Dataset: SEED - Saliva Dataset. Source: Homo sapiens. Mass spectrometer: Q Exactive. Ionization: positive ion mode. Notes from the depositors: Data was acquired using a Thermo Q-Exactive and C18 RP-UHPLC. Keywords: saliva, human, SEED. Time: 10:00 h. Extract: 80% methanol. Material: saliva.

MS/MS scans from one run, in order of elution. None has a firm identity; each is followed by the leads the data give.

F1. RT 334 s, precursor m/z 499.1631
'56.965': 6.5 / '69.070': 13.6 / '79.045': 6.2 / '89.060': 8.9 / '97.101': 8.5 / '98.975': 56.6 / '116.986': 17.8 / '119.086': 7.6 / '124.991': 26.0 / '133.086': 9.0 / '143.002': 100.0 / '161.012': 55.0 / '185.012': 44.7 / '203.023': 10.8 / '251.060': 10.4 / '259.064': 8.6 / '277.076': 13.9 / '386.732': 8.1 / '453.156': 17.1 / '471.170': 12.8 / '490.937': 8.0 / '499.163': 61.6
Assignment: Losses from the precursor: CO to 471.170. Small ions: 133.086 C6H13O3+, 119.086 C9H11+, 97.101 C7H13+, 89.060 C4H9O2+, 69.070 C5H9+.

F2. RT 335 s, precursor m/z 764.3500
'81.034': 12.0 <C5H5O+> / '85.028': 4.7 <C4H5O2+> / '95.049': 14.1 <C6H7O+> / '99.044': 22.0 <C5H7O2+> / '109.029': 5.0 <C6H5O2+> / '111.044': 5.9 <C6H7O2+> / '141.055': 26.4 <C7H9O3+> / '155.070': 100.0 <C8H11O3+> / '159.065': 4.1 <C7H11O4+> / '173.081': 15.2 <C8H13O4+>
Assignment: C31H58NO20+; most likely C31H54O20 as [M+NH4]+. No structure assigned.

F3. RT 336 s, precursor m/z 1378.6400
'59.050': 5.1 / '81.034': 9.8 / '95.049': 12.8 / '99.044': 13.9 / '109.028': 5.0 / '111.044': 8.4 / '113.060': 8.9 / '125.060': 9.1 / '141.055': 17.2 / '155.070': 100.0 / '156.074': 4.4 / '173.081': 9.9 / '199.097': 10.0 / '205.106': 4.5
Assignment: Small ions: 155.070 C8H11O3+, 141.055 C7H9O3+, 125.060 C7H9O2+, 113.060 C6H9O2+, 111.044 C6H7O2+, 109.028 C6H5O2+, 99.044 C5H7O2+, 95.049 C6H7O+, 81.034 C5H5O+, 59.050 C3H7O+.
